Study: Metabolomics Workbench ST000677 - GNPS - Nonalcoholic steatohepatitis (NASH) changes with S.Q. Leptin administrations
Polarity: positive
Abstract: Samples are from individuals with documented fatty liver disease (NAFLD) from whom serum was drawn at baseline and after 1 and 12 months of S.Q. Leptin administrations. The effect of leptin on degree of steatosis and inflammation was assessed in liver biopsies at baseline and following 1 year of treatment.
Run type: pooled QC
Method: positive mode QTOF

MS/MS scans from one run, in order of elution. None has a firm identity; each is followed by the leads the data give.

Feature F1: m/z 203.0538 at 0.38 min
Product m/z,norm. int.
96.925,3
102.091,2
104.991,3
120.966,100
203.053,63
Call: Ion formula probably C7H8N4NaO2+. This ion alone may not settle the call.

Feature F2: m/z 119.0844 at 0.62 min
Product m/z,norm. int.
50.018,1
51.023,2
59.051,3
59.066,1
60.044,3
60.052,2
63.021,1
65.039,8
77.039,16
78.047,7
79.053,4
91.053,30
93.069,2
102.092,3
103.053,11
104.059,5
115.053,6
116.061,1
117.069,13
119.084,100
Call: Precursor loses C2H4 to 91.053. Fragments with one fitting formula: 117.069 C9H9+, 93.069 C7H9+, 91.053 C7H7+, 77.039 C6H5+, 65.039 C5H5+, 51.023 C4H3+. Formula: undetermined. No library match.

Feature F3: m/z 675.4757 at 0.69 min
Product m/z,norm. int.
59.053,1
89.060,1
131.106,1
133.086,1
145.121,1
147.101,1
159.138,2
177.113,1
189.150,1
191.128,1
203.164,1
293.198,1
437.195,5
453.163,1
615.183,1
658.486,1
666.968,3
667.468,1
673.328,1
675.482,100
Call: Fragments with one fitting formula: 159.138 C9H19O2+, 147.101 C7H15O3+, 133.086 C6H13O3+, 89.060 C4H9O2+. Formula: undetermined. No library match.

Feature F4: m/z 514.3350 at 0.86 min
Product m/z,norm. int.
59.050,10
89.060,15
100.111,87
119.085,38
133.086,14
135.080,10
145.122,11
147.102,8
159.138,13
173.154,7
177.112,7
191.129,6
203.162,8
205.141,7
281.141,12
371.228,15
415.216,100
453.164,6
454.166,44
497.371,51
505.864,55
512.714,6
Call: Fragments with one fitting formula: 173.154 C10H21O2+, 159.138 C9H19O2+, 147.102 C7H15O3+, 145.122 C8H17O2+, 133.086 C6H13O3+, 119.085 C9H11+, 100.111 C6H14N+, 89.060 C4H9O2+. Formula: undetermined. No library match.

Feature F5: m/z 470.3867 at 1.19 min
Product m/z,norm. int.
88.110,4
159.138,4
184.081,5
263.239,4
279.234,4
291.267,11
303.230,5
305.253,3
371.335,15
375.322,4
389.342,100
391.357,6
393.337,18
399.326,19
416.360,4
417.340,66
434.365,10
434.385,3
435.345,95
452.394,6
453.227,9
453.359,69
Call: Likely formula C27H48O5 ([M+NH4]+, ion C27H52NO5+).
Peaks: 291.267: C20H35O+ (C7H17NO4 lost) | 389.342: C26H45O2+ (CH7NO3 lost) | 391.357: C26H47O2+ (CH5NO3 lost) | 393.337: C25H45O3+ (C2H7NO2 lost) | 399.326: C27H43O2+ (H9NO3 lost) | 435.345: C27H47O4+ (H2O + NH3 lost) | 453.359: C27H49O5+ (NH3 lost)

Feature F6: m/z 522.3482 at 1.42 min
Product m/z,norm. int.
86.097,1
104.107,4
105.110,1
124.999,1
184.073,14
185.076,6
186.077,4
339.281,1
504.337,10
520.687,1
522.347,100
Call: Ion formula C26H51NO7P+; adduct and structure open. The selected precursor is its M+2 isotope peak.

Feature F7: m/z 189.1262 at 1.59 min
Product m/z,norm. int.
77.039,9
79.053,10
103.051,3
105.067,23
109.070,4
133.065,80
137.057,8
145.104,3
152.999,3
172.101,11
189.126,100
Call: Fragments with one fitting formula: 79.053 C6H7+, 77.039 C6H5+. Formula: undetermined. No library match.

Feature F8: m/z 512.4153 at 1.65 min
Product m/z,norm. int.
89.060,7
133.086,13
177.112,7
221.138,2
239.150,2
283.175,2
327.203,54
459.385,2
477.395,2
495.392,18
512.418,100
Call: Fragments with one fitting formula: 133.086 C6H13O3+, 89.060 C4H9O2+. Formula: undetermined. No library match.

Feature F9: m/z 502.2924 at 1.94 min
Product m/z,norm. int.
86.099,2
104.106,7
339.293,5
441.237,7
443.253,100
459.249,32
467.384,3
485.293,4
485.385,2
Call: Probably LPE 18:1, C23H46NO7P, as [M+Na]+.
Peaks: 441.237: C21H39NaO6P+ (C2H7NO lost) | 459.249: C21H41NaO7P+ (C2H5N lost)

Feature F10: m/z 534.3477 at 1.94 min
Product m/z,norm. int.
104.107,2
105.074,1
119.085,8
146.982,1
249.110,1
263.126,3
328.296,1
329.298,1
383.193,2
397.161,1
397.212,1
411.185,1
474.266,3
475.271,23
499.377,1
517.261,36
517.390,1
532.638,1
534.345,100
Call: Precursor loses C3H9N to 475.271. Fragments with one fitting formula: 119.085 C9H11+, 104.107 C5H14NO+. Formula: undetermined. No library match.

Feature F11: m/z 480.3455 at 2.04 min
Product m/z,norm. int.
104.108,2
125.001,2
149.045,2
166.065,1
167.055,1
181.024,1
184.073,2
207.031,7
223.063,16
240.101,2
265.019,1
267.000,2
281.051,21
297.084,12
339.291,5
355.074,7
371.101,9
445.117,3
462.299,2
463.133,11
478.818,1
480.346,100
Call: Reads as siloxane background ion.

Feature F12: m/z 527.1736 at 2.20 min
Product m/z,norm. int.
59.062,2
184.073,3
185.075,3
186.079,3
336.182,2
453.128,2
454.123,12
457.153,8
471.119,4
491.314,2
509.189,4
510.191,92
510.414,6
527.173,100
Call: Ion formula probably C23H38KO7P2+. This ion alone may not settle the call.

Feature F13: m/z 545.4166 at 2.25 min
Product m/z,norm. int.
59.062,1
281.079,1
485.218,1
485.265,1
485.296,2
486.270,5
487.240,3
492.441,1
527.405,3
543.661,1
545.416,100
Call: Ion formula probably C32H58NaO5+. This ion alone may not settle the call.

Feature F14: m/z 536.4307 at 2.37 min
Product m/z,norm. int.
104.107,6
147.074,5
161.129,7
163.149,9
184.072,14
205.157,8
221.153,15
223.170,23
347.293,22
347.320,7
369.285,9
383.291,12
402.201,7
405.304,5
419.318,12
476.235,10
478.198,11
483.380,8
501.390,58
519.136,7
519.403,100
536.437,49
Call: Likely formula C32H54O5 ([M+NH4]+, ion C32H58NO5+). This scan alone may not settle the call.
Peaks: 163.149: C12H19+ | 184.072: C9H12O4+• | 205.157: C14H21O+ | 221.153: C14H21O2+ | 223.170: C14H23O2+ | 347.293: C23H39O2+ (C9H19NO3 lost) | 483.380: C32H51O3+ (2 H2O + NH3 lost) | 519.403: C32H55O5+ (NH3 lost)

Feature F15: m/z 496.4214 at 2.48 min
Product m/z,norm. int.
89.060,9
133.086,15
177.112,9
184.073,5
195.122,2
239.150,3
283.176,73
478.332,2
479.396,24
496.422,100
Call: Ion formula C26H58NO7+; adduct and structure open. This scan alone may not settle the call.
